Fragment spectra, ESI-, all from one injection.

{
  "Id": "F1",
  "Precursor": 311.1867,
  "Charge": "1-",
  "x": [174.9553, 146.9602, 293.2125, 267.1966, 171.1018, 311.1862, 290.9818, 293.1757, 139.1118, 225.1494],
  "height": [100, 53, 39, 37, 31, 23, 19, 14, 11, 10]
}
Tentative composition C17H27O5-. This ion alone may not settle the call. The spectrum may be mixed. RT = 6.5 min CE 40.

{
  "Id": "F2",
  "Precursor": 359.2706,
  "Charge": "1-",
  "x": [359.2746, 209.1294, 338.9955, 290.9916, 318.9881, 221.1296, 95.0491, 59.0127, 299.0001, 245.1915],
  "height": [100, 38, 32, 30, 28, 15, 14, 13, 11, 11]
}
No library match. No formula scored well. The spectrum may be mixed. RT = 6.5 min CE 40.

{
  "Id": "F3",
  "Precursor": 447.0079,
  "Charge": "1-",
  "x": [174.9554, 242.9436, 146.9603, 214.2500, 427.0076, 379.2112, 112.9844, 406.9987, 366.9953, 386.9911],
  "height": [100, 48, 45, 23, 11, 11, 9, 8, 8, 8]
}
Likely inorganic or metal-containing ion. The spectrum may be mixed. RT = 6.5 min CE 40.

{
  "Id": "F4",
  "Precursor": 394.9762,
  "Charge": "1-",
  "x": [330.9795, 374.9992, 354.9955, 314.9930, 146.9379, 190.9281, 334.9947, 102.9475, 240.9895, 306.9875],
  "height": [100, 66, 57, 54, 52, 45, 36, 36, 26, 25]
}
Reads as iron adduct ion (FeC14H13NO7S-). The spectrum may be mixed. RT = 6.6 min CE 40.

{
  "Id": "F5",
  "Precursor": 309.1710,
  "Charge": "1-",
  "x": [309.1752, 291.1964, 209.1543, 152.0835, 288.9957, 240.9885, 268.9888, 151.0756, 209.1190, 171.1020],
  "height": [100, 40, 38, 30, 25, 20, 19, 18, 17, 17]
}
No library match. No formula scored well. The spectrum may be mixed. RT = 6.6 min CE 40.

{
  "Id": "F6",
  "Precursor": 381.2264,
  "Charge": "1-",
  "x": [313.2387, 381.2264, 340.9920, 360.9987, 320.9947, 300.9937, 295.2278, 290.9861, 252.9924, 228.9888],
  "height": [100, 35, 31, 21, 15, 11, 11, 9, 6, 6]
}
Tentative composition C19H34NaO6-. This ion alone may not settle the call. The spectrum may be mixed. RT = 6.6 min CE 40.

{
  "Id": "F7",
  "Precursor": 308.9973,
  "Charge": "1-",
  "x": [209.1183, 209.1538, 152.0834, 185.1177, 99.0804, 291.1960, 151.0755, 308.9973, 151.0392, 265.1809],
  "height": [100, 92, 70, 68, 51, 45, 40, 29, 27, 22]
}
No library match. No formula scored well. The spectrum may be mixed. RT = 6.6 min CE 40.

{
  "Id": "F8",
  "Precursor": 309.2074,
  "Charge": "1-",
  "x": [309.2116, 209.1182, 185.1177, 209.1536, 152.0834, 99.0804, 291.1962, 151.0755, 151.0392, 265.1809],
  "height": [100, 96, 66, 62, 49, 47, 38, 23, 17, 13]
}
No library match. No formula scored well. RT = 6.6 min CE 40.

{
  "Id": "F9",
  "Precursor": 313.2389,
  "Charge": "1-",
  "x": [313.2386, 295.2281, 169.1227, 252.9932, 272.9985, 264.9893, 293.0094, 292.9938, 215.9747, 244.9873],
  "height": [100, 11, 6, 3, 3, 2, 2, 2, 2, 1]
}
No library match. No formula scored well. RT = 6.6 min CE 40.

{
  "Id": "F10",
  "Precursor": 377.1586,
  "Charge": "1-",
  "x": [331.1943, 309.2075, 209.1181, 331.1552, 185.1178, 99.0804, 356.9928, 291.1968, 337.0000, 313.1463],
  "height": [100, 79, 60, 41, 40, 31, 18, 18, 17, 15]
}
The ion is C18H24F3O5-. This ion alone may not settle the call. Much of the strong signal is not assigned to this ion. The spectrum may be mixed. RT = 6.6 min CE 40.

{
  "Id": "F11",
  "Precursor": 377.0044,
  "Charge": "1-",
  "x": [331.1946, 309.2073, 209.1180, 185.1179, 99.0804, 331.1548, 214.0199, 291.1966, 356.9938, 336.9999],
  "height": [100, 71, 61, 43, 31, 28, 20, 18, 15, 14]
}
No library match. No formula scored well. The spectrum may be mixed. RT = 6.6 min CE 40.

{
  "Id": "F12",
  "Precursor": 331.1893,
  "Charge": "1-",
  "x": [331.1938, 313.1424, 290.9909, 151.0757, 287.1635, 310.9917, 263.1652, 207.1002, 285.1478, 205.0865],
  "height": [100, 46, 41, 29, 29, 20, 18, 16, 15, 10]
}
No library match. No formula scored well. The spectrum may be mixed. RT = 6.6 min CE 40.

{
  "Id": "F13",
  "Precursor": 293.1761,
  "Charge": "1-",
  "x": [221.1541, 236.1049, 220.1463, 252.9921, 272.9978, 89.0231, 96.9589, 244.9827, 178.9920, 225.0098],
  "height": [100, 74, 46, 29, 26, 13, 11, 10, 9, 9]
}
The ion is C17H25O4-. The spectrum may be mixed. RT = 6.6 min CE 40.

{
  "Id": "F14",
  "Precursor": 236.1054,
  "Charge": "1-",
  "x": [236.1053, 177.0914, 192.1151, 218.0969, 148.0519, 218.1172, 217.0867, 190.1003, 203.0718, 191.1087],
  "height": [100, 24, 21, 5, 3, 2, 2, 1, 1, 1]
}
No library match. Candidate ion formulas, none certain: C9H19NO4P- 0.13. Losses from the precursor: CO2 to 192.1151. RT = 6.6 min CE 40.

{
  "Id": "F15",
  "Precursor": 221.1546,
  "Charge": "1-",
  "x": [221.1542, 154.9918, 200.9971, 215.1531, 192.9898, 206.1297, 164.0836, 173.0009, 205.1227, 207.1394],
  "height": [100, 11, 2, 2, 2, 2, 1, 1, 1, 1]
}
C14H21O2-; most likely C14H22O2 as [M-H]-. No structure assigned. RT = 6.6 min CE 40.

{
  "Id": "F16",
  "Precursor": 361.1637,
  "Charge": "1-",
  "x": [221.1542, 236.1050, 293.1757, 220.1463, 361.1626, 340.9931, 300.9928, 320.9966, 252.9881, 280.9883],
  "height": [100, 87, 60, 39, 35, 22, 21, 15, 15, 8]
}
The ion is C18H26NaO6-. This ion alone may not settle the call. The spectrum may be mixed. RT = 6.6 min CE 40.

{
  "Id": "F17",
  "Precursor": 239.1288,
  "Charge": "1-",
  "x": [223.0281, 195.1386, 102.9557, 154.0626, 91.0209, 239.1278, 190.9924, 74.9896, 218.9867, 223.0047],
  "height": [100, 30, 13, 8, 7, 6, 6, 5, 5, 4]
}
Tentative composition C13H19O4-. This spectrum alone may not be enough to confirm it. Much of the strong signal is not assigned to this ion. The spectrum may be mixed. RT = 6.6 min CE 40.

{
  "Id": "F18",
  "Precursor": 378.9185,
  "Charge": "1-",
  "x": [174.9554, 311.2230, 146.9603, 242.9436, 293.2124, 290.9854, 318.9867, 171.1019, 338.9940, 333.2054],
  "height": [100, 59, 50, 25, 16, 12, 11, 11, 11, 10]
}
Likely inorganic or metal-containing ion. A better scan would help confirm this. The spectrum may be mixed. RT = 6.7 min CE 40.

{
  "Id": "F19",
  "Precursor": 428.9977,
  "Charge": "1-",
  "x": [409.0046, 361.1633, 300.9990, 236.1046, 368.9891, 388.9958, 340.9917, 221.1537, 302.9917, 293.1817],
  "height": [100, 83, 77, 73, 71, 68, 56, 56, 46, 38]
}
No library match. No formula scored well. The spectrum may be mixed. RT = 6.7 min CE 40.

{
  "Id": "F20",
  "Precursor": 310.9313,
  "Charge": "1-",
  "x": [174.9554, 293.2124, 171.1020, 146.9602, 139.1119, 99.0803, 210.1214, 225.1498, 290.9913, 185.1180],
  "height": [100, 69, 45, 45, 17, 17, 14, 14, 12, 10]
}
Likely inorganic or metal-containing ion. A better scan would help confirm this. The spectrum may be mixed. RT = 6.7 min CE 40.

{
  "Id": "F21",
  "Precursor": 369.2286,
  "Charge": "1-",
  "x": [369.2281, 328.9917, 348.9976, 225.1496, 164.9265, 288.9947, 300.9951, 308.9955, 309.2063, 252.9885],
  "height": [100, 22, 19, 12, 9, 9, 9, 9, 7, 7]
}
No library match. No formula scored well. The spectrum may be mixed. RT = 6.7 min CE 40.

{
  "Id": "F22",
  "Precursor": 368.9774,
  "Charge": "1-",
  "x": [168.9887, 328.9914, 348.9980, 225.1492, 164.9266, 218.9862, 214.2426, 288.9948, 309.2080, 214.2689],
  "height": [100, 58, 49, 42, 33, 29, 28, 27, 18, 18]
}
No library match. No formula scored well. The spectrum may be mixed. RT = 6.7 min CE 40.

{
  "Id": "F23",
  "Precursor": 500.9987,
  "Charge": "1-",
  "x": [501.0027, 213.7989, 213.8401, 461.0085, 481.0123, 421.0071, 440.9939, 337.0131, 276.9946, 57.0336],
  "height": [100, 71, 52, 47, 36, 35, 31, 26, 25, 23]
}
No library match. No formula scored well. The spectrum may be mixed. RT = 6.7 min CE 40.

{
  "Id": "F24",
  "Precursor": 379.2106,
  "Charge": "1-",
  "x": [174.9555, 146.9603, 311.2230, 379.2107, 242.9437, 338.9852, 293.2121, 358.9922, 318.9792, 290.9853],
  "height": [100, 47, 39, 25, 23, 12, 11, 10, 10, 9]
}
The ion is C19H32NaO6-. This ion alone may not settle the call. Much of the strong signal is not assigned to this ion. The spectrum may be mixed. RT = 6.7 min CE 40.

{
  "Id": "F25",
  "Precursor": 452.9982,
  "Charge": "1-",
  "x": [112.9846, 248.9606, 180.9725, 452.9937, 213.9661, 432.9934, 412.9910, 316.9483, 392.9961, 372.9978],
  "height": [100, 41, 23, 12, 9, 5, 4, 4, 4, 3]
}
Likely inorganic or metal-containing ion. The spectrum may be mixed. RT = 6.7 min CE 40.

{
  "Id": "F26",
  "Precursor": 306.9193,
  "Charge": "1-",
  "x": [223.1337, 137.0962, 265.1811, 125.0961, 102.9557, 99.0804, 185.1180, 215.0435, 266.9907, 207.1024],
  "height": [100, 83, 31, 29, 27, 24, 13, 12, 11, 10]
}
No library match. No formula scored well. The spectrum may be mixed. RT = 6.7 min CE 40.

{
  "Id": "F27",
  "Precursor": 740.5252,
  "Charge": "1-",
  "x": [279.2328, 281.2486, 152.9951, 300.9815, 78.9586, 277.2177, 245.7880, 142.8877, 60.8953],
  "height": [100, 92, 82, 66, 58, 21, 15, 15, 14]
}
The ion is C41H75NO8P-. RT = 6.7 min CE 40.

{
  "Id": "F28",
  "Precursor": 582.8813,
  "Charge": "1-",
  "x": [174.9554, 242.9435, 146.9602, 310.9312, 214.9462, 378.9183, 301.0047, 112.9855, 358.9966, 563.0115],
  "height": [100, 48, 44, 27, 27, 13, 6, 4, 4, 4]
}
Likely inorganic or metal-containing ion. RT = 6.7 min CE 40.

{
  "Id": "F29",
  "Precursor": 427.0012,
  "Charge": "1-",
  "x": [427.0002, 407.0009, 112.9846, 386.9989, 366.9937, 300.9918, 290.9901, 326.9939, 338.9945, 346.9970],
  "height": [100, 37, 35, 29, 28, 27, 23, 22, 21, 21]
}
Likely metal adduct ion. The spectrum may be mixed. RT = 6.7 min CE 40.

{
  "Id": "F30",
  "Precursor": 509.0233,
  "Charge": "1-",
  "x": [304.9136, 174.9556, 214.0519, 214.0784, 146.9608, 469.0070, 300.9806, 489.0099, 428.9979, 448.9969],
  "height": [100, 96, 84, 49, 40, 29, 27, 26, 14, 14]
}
Likely inorganic or metal-containing ion. A better scan would help confirm this. The spectrum may be mixed. RT = 6.8 min CE 40.

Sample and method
Organism: Triticum aestivum
Acquired on: Thermo Q Exactive HF-X Orbitrap
Study design: Two high-quality wheat cultivars with different processing quality were compared by untargeted metabolomics of mature grains. The design compares cultivar ZM7698 with ZM22 (the control), with six replicates each, in positive and negative ionisation modes.
Strain: Zhengmai 7698
Method: negative polarity, C18
Extract: 80% methanol
Material: grain
This injection: cultivar: ZM7698
Project: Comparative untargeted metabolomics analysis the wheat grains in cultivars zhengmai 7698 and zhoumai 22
